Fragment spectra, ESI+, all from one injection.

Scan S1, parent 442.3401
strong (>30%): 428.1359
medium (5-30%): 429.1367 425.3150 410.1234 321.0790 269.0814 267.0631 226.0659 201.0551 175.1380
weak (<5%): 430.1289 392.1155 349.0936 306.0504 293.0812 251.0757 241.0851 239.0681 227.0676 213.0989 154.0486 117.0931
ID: Best ion formula, uncertain: C21H48NO8+. This scan alone may not settle the call. Much of the strong signal is not assigned to this ion. Observed at 237 s.

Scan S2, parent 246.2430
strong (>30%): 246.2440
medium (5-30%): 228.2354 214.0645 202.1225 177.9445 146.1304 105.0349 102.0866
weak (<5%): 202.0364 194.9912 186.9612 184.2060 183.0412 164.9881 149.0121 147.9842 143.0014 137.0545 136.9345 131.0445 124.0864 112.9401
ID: Best ion formula, uncertain: C14H32NO2+. Observed at 236 s.

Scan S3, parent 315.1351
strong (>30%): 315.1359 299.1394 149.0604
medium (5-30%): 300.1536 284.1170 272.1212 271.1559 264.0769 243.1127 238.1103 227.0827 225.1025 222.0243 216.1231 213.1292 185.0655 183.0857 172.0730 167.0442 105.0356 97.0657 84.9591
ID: Ion C17H19N2O4+, likely [M+H]+ of C17H18N2O4; structure open. This scan alone may not settle the call. Observed at 224 s.
Fragment ions: m/z 97.0657 C6H9O+; m/z 149.0604 C9H9O2+; m/z 167.0442 C7H7N2O3+; m/z 213.1292 C15H17O+; m/z 225.1025 C14H13N2O+; m/z 227.0827 C13H11N2O2+; m/z 243.1127 C14H15N2O2+; m/z 315.1359 C17H19N2O4+ precursor

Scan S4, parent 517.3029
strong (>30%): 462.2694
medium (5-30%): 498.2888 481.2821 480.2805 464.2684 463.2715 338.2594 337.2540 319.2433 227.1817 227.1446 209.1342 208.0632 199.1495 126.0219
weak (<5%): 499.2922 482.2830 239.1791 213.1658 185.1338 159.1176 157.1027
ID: Formula candidates: C25H46N2O7P+ (score 0.29, explains 100%); C32H41N2O4+ (score 0.20, explains 91%). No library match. Observed at 227 s.

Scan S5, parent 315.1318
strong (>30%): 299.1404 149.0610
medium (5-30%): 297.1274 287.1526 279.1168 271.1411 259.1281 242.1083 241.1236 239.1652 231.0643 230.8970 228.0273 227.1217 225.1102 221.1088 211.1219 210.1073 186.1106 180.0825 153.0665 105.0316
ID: Best ion formula, uncertain: C17H19N2O4+. This scan alone may not settle the call. Observed at 223 s.

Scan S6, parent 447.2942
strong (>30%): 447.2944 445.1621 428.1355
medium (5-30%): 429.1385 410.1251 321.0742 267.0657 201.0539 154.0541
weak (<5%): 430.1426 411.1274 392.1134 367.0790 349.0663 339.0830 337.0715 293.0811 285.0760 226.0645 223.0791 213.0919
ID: Best ion formula, uncertain: C21H44NaO8+. Another ion of the same compound would help confirm this. Much of the strong signal is not assigned to this ion. Observed at 236 s.

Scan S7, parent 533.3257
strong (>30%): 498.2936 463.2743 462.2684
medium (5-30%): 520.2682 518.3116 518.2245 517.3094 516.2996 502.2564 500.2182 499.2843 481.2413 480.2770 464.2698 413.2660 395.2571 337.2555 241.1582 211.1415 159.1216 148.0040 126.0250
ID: Likely Taurocholic acid, CC(CCC(=O)NCCS(=O)(=O)O)C1CCC2C3C(O)CC4CC(O)CCC4(C)C3CC(O)C12C or a close isomer (C26H45NO7S, [M+NH4]+). Likely class: Steroids and steroid derivatives. Observed at 226 s.
Chance of each structure for C26H45NO7S [M+NH4]+: 41% Taurocholic acid, CC(CCC(=O)NCCS(=O)(=O)O)C1CCC2C3C(O)CC4CC(O)CCC4(C)C3CC(O)C12C; 9% CC(CCC(=O)NCCS(=O)(=O)O)C1CCC2C3(O)CCC4CC(O)CCC4(C)C3CC(O)C12C; 5% CC(CCC(=O)NCCS(=O)(=O)O)C1CCC2C3C(O)CC4CC(O)CCC4(C)C3(O)CCC12C; 5% CC1CC(O)CC2CC(O)C3C(CC(O)C4(C)C(C(C)CCC(=O)NCCS(=O)(=O)O)CCC34)C12; 4% CC(CCC(=O)NCCS(=O)(=O)O)C1C(O)CC2C3C(O)CC4CC(O)CCC4(C)C3CCC21C; 36% other
Fragment ions: m/z 241.1582 C17H21O+; m/z 462.2684 C26H40NO4S+; m/z 464.2698 C22H42NO7S+; m/z 480.2770 C26H42NO5S+; m/z 499.2843 C25H43N2O6S+; m/z 516.2996 C26H46NO7S+

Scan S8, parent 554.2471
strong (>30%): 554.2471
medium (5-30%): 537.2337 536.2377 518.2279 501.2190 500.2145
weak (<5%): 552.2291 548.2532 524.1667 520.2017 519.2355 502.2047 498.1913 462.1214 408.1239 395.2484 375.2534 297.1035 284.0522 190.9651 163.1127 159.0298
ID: Losses from the precursor: H2O to 536.2377, 2 H2O to 518.2279, 3 H2O to 500.2145. Fragments with one fitting formula: 163.1127 C11H15O+. Formula candidates: C27H37N3NaO8+ (score 0.40, explains 81%). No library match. Observed at 225 s.

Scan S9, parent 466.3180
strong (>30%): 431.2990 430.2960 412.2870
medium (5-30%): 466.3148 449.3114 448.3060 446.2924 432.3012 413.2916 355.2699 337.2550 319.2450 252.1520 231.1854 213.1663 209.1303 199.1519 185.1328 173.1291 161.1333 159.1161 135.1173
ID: [M+H]+ of C26H43NO6; a weak lead is glycohyocholic acid, CC(CCC(=O)NCC(=O)O)C1CCC2C3C(O)C(O)C4CC(O)CCC4(C)C3CCC12C or something close to it. Likely class: Steroids and steroid derivatives. Observed at 240 s.
Fragment ions: m/z 135.1173 C10H15+; m/z 159.1161 C12H15+; m/z 161.1333 C12H17+; m/z 185.1328 C14H17+; m/z 337.2550 C24H33O+; m/z 412.2870 C26H38NO3+; m/z 430.2960 C26H40NO4+; m/z 448.3060 C26H42NO5+; m/z 466.3148 C26H44NO6+ precursor

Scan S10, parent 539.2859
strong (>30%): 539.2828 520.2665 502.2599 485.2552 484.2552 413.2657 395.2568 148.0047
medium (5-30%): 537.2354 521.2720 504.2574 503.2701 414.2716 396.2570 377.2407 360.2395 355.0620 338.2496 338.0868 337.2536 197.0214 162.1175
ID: Losses from the precursor: 3 H2O to 485.2552. No formula scored well. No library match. Observed at 229 s.

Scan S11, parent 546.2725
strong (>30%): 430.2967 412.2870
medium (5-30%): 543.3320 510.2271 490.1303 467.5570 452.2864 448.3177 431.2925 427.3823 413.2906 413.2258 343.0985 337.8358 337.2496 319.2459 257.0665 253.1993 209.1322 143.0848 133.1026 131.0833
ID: Ion C26H44NO9S+, likely [M+H]+ of C26H43NO9S; structure open. Likely class: Steroids and steroid derivatives. Observed at 223 s.
Chance of each structure for C26H43NO9S [M+H]+: 34% CC(CCC(=O)NCC(=O)O)C1CCC2C3C(O)CC4CC(OS(=O)(=O)O)CCC4(C)C3CC(O)C12C; 16% CC(CCC(=O)NCC(=O)O)C1CCC2C3C(OS(=O)(=O)O)CC4CC(O)CCC4(C)C3CC(O)C12C; 4% Cholane glycine derivative, CC(CCC(=O)NCC(=O)O)C1CCC2C3C(O)CC4CC(O)CCC4(C)C3CC(OS(=O)(=O)O)C12C; 46% other
Fragment ions: m/z 143.0848 C11H11+; m/z 209.1322 C16H17+; m/z 253.1993 C16H29S+; m/z 257.0665 C11H13O7+; m/z 412.2870 C23H42NO3S+; m/z 430.2967 C23H44NO4S+

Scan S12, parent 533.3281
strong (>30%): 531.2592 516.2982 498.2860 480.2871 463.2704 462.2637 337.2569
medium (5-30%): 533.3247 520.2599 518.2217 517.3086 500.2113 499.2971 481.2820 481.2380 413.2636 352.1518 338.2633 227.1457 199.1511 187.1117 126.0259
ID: [M+NH4]+ of C26H45NO7S; a weak lead is Taurocholic acid, CC(CCC(=O)NCCS(=O)(=O)O)C1CCC2C3C(O)CC4CC(O)CCC4(C)C3CC(O)C12C or something close to it. Likely class: Steroids and steroid derivatives. This scan alone may not settle the call. Observed at 229 s.
Fragment ions: m/z 187.1117 C13H15O+; m/z 199.1511 C12H23S+; m/z 227.1457 C13H23OS+; m/z 463.2704 C23H43O7S+; m/z 498.2860 C26H44NO6S+; m/z 516.2982 C26H46NO7S+; m/z 533.3247 C26H49N2O7S+ precursor

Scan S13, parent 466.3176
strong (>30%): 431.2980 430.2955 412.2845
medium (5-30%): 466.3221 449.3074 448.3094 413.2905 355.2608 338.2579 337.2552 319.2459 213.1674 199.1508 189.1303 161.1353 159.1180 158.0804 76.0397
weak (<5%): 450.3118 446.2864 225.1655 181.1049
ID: [M+H]+ of C26H43NO6; a weak lead is glycohyocholic acid, CC(CCC(=O)NCC(=O)O)C1CCC2C3C(O)C(O)C4CC(O)CCC4(C)C3CCC12C or something close to it. Likely class: Steroids and steroid derivatives. Observed at 241 s.
Fragment ions: m/z 76.0397 C2H6NO2+; m/z 158.0804 C7H12NO3+; m/z 159.1180 C12H15+; m/z 225.1655 C17H21+; m/z 319.2459 C17H35O5+; m/z 337.2552 C24H33O+; m/z 355.2608 C24H35O2+; m/z 412.2845 C26H38NO3+; m/z 430.2955 C26H40NO4+; m/z 448.3094 C26H42NO5+; m/z 466.3221 C26H44NO6+ precursor

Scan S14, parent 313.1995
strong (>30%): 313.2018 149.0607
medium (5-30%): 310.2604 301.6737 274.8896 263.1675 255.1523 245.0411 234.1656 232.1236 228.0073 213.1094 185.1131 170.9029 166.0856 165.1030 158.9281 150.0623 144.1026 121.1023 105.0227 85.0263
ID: Best ion formula, uncertain: C17H29O5+. This scan alone may not settle the call. Observed at 240 s.
Chance of each structure for C17H28O5 [M+H]+: 18% Arteether, CCOC1OC2OC3(C)CCC4C(C)CCC(C1C)C24OO3; 3% 7-O-methylkoninginin D, CCCCCCC(O)C1CC(OC)C2=C(O1)C(O)CCC2=O; 79% other
Fragment ions: m/z 121.1023 C9H13+; m/z 149.0607 C9H9O2+; m/z 313.2018 C17H29O5+ precursor

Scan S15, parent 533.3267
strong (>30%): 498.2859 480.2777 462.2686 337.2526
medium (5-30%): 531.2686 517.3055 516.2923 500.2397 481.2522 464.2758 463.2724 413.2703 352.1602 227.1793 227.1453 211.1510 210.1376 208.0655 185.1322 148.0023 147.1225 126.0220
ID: Likely Taurocholic acid, CC(CCC(=O)NCCS(=O)(=O)O)C1CCC2C3C(O)CC4CC(O)CCC4(C)C3CC(O)C12C or a close isomer (C26H45NO7S, [M+NH4]+). Likely class: Steroids and steroid derivatives. Observed at 228 s.
Chance of each structure for C26H45NO7S [M+NH4]+: 41% Taurocholic acid, CC(CCC(=O)NCCS(=O)(=O)O)C1CCC2C3C(O)CC4CC(O)CCC4(C)C3CC(O)C12C; 9% CC(CCC(=O)NCCS(=O)(=O)O)C1CCC2C3(O)CCC4CC(O)CCC4(C)C3CC(O)C12C; 5% CC(CCC(=O)NCCS(=O)(=O)O)C1CCC2C3C(O)CC4CC(O)CCC4(C)C3(O)CCC12C; 5% CC1CC(O)CC2CC(O)C3C(CC(O)C4(C)C(C(C)CCC(=O)NCCS(=O)(=O)O)CCC34)C12; 4% CC(CCC(=O)NCCS(=O)(=O)O)C1C(O)CC2C3C(O)CC4CC(O)CCC4(C)C3CCC21C; 36% other
Fragment ions: m/z 126.0220 C2H8NO3S+; m/z 185.1322 C14H17+; m/z 208.0655 C7H14NO4S+; m/z 211.1510 C13H23S+; m/z 227.1453 C13H23OS+; m/z 227.1793 C17H23+; m/z 462.2686 C26H40NO4S+; m/z 480.2777 C26H42NO5S+; m/z 498.2859 C26H44NO6S+

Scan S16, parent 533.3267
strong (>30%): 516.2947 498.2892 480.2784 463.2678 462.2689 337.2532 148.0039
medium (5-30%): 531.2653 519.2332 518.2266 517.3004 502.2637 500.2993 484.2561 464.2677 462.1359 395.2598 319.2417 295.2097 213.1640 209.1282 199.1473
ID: Likely Taurocholic acid, CC(CCC(=O)NCCS(=O)(=O)O)C1CCC2C3C(O)CC4CC(O)CCC4(C)C3CC(O)C12C or a close isomer (C26H45NO7S, [M+NH4]+). Likely class: Steroids and steroid derivatives. Observed at 229 s.
Chance of each structure for C26H45NO7S [M+NH4]+: 41% Taurocholic acid, CC(CCC(=O)NCCS(=O)(=O)O)C1CCC2C3C(O)CC4CC(O)CCC4(C)C3CC(O)C12C; 9% CC(CCC(=O)NCCS(=O)(=O)O)C1CCC2C3(O)CCC4CC(O)CCC4(C)C3CC(O)C12C; 5% CC(CCC(=O)NCCS(=O)(=O)O)C1CCC2C3C(O)CC4CC(O)CCC4(C)C3(O)CCC12C; 5% CC1CC(O)CC2CC(O)C3C(CC(O)C4(C)C(C(C)CCC(=O)NCCS(=O)(=O)O)CCC34)C12; 4% CC(CCC(=O)NCCS(=O)(=O)O)C1C(O)CC2C3C(O)CC4CC(O)CCC4(C)C3CCC21C; 36% other
Fragment ions: m/z 199.1473 C15H19+; m/z 209.1282 C11H17N2O2+; m/z 213.1640 C16H21+; m/z 462.2689 C26H40NO4S+; m/z 464.2677 C22H42NO7S+; m/z 480.2784 C26H42NO5S+; m/z 498.2892 C26H44NO6S+

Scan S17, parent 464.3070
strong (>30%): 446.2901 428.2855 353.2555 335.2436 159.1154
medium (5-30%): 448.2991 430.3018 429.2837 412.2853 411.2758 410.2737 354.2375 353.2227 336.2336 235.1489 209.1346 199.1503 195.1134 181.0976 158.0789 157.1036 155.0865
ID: Losses from the precursor: 2 H2O to 428.2855, 3 H2O to 410.2737. Fragments with one fitting formula: 155.0865 C12H11+. No formula scored well. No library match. Observed at 231 s.

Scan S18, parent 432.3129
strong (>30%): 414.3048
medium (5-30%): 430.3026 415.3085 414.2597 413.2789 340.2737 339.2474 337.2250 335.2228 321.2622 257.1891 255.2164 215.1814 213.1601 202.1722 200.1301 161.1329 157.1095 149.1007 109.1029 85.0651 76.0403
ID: The ion is C26H42NO4+. Observed at 242 s.

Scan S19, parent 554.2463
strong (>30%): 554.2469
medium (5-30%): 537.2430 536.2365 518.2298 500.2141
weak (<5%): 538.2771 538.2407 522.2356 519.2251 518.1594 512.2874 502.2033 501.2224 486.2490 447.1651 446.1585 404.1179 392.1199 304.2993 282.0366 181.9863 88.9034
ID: Losses from the precursor: H2O to 536.2365, 3 H2O to 500.2141. No formula scored well. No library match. Observed at 227 s.

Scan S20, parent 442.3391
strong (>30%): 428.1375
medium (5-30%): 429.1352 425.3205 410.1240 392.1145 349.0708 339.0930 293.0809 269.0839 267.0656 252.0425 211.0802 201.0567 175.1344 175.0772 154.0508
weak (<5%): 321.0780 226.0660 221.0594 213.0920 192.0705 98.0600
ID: Best ion formula, uncertain: C21H48NO8+. This scan alone may not settle the call. Much of the strong signal is not assigned to this ion. Observed at 236 s.

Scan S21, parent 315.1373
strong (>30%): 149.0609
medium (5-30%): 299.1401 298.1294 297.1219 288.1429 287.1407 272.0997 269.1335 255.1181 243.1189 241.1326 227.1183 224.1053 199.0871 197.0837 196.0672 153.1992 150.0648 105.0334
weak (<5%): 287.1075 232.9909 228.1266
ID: Losses from the precursor: CO to 287.1407, CH2O2 to 269.1335. Formula candidates: C14H23N2O4S+ (score 0.39, explains 66%). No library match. Observed at 230 s.

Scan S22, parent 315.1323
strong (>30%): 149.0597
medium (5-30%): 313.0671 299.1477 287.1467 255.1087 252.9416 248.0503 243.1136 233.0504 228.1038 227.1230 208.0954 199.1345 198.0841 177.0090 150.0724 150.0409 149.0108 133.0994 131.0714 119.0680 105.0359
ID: Ion C17H19N2O4+, likely [M+H]+ of C17H18N2O4; structure open. This scan alone may not settle the call. Observed at 225 s.
Fragment ions: m/z 131.0714 C6H11O3+; m/z 149.0597 C9H9O2+; m/z 208.0954 C11H14NO3+; m/z 228.1038 C14H14NO2+; m/z 243.1136 C14H15N2O2+

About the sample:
Sample origin: Homo sapiens
Mass spectrometer: impact
Preparation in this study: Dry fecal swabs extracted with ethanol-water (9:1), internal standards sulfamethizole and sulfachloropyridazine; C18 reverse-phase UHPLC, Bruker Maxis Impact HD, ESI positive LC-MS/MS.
Material: feces
Time: day 2
Method: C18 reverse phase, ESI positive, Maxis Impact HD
Extract: ethanol-water (9:1)
Clinical group: healthy
Project: Malawi Legume Study
Keywords: Stool, metabolomics
